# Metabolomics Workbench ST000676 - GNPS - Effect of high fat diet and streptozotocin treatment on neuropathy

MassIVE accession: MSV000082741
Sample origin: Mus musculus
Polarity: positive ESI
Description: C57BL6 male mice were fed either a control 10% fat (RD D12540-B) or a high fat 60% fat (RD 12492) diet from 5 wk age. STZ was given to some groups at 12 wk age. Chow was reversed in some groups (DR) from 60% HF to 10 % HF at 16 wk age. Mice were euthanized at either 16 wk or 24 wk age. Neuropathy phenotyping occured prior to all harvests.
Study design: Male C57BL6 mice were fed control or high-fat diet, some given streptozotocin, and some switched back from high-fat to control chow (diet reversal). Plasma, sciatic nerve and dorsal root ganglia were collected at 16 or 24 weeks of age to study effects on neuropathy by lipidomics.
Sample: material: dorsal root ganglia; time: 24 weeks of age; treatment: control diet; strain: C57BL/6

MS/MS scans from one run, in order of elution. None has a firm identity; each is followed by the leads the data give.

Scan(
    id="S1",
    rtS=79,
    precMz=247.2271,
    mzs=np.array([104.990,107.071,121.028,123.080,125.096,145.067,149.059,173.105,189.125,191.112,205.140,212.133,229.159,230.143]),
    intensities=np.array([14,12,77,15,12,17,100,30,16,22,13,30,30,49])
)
Low-mass fragments fit 107.071 C4H11O3+. Formula: undetermined. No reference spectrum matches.

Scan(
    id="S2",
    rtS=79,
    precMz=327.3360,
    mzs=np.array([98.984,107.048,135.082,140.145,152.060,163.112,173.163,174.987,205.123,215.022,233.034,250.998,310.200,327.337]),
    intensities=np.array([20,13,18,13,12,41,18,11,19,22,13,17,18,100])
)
Low-mass fragments fit 140.145 C9H18N+. Formula: undetermined. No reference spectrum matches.

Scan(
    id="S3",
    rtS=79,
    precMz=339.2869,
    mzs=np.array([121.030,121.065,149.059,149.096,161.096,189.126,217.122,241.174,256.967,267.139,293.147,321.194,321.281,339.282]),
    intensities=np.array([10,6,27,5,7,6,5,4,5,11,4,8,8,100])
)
Formula: undetermined. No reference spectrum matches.

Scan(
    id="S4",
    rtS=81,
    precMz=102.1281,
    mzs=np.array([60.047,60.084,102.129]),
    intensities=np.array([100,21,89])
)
Best ion formula, uncertain: C6H16N+.

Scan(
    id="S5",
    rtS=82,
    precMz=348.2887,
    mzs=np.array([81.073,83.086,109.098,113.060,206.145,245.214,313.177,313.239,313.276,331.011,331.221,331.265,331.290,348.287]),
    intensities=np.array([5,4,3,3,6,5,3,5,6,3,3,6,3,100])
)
Low-mass fragments fit 83.086 C6H11+. Formula: undetermined. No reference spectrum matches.

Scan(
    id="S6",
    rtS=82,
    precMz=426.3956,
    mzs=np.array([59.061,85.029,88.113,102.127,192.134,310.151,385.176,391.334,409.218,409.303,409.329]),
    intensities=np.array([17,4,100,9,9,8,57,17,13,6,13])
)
Low-mass fragments fit 102.127 C6H16N+, 88.113 C5H14N+, 59.061 C2H7N2+. Formula: undetermined. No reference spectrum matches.

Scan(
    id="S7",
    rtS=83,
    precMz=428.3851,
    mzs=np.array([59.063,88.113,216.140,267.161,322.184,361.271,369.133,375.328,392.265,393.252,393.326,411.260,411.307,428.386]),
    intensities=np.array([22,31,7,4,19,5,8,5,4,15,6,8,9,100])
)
Low-mass fragments fit 88.113 C5H14N+. Formula: undetermined. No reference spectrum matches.

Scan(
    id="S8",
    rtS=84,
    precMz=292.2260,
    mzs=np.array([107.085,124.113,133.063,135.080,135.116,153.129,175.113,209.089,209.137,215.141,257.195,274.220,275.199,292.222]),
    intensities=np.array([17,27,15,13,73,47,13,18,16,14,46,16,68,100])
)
Precursor loses NH3 to 275.199. Low-mass fragments fit 124.113 C8H14N+. Formula: undetermined. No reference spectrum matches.

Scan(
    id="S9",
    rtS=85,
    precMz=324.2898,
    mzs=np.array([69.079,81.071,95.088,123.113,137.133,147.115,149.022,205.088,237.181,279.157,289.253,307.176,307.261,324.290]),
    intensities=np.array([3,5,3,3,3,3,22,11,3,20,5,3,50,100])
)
Precursor loses H2O + NH3 to 289.253. Best ion formula, uncertain: C20H38NO2+. A better scan would help confirm this.

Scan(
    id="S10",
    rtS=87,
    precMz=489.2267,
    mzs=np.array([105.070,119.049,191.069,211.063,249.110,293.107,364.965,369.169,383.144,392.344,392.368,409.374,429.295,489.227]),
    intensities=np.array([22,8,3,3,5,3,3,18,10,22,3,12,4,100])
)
Low-mass fragments fit 105.070 C8H9+. Formula: undetermined. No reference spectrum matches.

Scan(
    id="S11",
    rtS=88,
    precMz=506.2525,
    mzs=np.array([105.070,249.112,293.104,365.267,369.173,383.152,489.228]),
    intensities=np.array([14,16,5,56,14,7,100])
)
Precursor loses NH3 to 489.228. Peaks explained: 489.228 C30H33O6+, 249.112 C14H17O4+, 105.070 C8H9+. Best ion formula, uncertain: C30H36NO6+. Confidence 0.57.

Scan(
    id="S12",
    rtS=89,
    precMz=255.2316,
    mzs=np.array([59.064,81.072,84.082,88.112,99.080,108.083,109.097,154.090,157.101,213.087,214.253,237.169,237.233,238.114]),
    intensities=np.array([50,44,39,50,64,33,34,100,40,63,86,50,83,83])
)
Formula: undetermined. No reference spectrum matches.

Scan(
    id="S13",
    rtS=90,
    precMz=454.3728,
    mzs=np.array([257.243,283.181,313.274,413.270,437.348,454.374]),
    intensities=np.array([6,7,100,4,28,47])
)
Precursor loses NH3 to 437.348. Best ion formula, uncertain: C23H52NO7+. A better scan would help confirm this.

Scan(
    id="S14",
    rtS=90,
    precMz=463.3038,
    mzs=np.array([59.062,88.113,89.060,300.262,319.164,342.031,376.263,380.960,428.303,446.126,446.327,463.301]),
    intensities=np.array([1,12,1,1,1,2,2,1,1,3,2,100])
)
Ion formula C25H44NaO6+; adduct and structure open. Another ion of the same compound would help confirm this.

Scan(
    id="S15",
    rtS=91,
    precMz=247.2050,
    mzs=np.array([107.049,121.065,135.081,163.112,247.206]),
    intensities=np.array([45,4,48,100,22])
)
Fragment formulas: 163.112 C11H15O+, 135.081 C9H11O+. Best ion formula, uncertain: C17H27O+. Confidence 0.64.

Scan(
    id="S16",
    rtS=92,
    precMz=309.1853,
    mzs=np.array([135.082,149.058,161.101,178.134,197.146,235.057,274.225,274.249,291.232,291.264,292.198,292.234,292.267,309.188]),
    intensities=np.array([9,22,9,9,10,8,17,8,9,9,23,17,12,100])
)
Low-mass fragments fit 135.082 C9H11O+. Formula: undetermined. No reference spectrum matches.

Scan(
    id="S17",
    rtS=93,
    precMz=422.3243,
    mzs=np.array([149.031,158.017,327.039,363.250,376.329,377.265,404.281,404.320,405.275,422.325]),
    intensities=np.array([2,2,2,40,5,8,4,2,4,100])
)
Precursor loses C2H7N to 377.265, C3H9N to 363.250. Main product ions: 377.265 C21H38NaO4+, 363.250 C20H36NaO4+. Tentatively the lipid CAR 16:0 (C23H45NO4, [M+Na]+). Confidence 0.53.

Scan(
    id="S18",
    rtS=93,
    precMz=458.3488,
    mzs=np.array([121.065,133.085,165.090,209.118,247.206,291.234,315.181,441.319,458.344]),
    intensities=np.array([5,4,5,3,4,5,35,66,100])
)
Candidate ion formulas, none certain: C25H48NO6+ 0.82. The first would be C25H44O6 as [M+NH4]+. If C25H48NO6+: peaks explained: 441.319 C25H45O6+, 315.181 C16H27O6+. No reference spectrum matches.

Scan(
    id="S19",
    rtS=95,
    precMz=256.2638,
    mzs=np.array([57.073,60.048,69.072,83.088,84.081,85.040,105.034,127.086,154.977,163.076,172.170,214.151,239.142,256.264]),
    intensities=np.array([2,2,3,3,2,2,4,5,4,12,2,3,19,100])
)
Peaks explained: 172.170 C10H22NO+, 84.081 C5H10N+. Best ion formula, uncertain: C16H34NO+.

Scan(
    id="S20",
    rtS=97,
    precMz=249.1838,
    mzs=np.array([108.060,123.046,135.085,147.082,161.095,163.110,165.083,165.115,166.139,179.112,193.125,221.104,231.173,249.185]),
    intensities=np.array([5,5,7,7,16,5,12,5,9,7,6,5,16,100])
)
Precursor loses H2O to 231.173. Formula: undetermined. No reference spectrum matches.

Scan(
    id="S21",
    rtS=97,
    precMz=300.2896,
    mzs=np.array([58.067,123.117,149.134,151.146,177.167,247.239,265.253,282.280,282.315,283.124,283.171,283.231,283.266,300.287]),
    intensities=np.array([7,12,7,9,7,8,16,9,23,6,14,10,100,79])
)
Precursor loses H2O + NH3 to 265.253. Candidate ion formulas, none certain: C18H38NO2+ 0.88. The first would be C18H37NO2 as [M+H]+. If C18H38NO2+: main product ions: 283.266 C18H35O2+, 265.253 C18H33O+, 123.117 C9H15+. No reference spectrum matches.

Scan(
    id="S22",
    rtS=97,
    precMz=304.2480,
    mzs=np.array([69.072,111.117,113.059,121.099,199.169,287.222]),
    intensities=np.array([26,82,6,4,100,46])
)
Precursor loses NH3 to 287.222. Candidate ion formulas, none certain: C16H34NO4+ 0.92. If C16H34NO4+: peaks explained: 199.169 C12H23O2+, 111.117 C8H15+. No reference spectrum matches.

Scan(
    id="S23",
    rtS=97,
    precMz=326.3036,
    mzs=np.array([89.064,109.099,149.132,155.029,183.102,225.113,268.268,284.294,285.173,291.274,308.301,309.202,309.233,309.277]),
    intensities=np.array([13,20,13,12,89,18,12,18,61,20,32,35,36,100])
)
Precursor loses NH3 to 309.277, C2H2O to 284.294. Main product ions: 309.277 C20H37O2+, 284.294 C18H38NO+, 149.132 C11H17+. Best ion formula, uncertain: C20H40NO2+.

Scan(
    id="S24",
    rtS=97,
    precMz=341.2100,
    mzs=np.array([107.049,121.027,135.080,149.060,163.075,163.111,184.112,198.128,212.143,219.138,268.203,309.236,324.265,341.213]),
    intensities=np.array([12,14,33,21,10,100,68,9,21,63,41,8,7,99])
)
Main product ions: 219.138 C14H19O2+, 163.111 C11H15O+, 149.060 C9H9O2+, 135.080 C9H11O+. Likely formula C22H28O3 ([M+H]+, ion C22H29O3+). Confidence 0.73.

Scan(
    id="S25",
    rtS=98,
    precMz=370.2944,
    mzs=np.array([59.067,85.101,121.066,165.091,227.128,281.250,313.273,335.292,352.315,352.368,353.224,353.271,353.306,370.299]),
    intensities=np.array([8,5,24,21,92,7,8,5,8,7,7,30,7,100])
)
Peaks explained: 353.271 C21H37O4+, 227.128 C12H19O4+, 121.066 C8H9O+. [M+NH4]+ of C21H36O4; a weak lead is CCCCCCC(C)(C)c1ccc(OCCOCCOCCO)cc1 or something close to it. Confidence 0.51.
Structure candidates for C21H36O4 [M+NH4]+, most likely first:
CCCCCCC(C)(C)c1ccc(OCCOCCOCCO)cc1 (43%)
2-[2-[2-(4-nonylphenoxy)ethoxy]ethoxy]ethanol, CCCCCCCCCc1ccc(OCCOCCOCCO)cc1 (3%)
something else (54%)

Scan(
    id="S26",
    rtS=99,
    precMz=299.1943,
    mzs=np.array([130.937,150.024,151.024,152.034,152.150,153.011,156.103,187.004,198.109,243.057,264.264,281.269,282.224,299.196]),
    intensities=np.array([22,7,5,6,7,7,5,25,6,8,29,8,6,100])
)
Formula: undetermined. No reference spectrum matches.

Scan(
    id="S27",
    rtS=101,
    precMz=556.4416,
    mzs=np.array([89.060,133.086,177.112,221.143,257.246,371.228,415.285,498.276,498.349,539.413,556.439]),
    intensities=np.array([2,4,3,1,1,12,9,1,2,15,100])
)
Precursor loses NH3 to 539.413. Fragment formulas: 539.413 C28H59O9+, 371.228 C16H35O9+, 177.112 C8H17O4+, 133.086 C6H13O3+. [M+NH4]+ of C28H58O9; a weak lead is Octaethylene glycol monododecyl ether, CCCCCCCCCCCCOCCOCCOCCOCCOCCOCCOCCOCCO or something close to it. Class: Organooxygen compounds. Confidence 0.68.
Structure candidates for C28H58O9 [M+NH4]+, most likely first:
Octaethylene glycol monododecyl ether, CCCCCCCCCCCCOCCOCCOCCOCCOCCOCCOCCOCCO (68%)
something else (32%)

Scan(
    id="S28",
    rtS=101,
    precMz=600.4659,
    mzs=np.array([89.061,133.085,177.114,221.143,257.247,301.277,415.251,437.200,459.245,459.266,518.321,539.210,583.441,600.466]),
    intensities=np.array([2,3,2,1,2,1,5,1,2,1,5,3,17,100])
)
Precursor loses NH3 to 583.441. [M+NH4]+ of C30H62O10; a weak lead is Polidocanol, CCCCCCCCCCCCOCCOCCOCCOCCOCCOCCOCCOCCOCCO or something close to it. Class: Organooxygen compounds. Confidence 0.61.
Structure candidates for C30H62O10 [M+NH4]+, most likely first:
Polidocanol, CCCCCCCCCCCCOCCOCCOCCOCCOCCOCCOCCOCCOCCO (61%)
CCCCCCCCCCC(C)OCCOCCOCCOCCOCCOCCOCCOCCOCCO (in silico) (3%)
something else (36%)

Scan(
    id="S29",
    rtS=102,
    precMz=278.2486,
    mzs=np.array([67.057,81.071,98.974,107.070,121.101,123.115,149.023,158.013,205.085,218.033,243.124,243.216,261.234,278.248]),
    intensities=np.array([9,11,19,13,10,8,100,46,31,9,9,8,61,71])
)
Low-mass fragments fit 121.101 C9H13+, 81.071 C6H9+. Formula: undetermined. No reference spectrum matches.
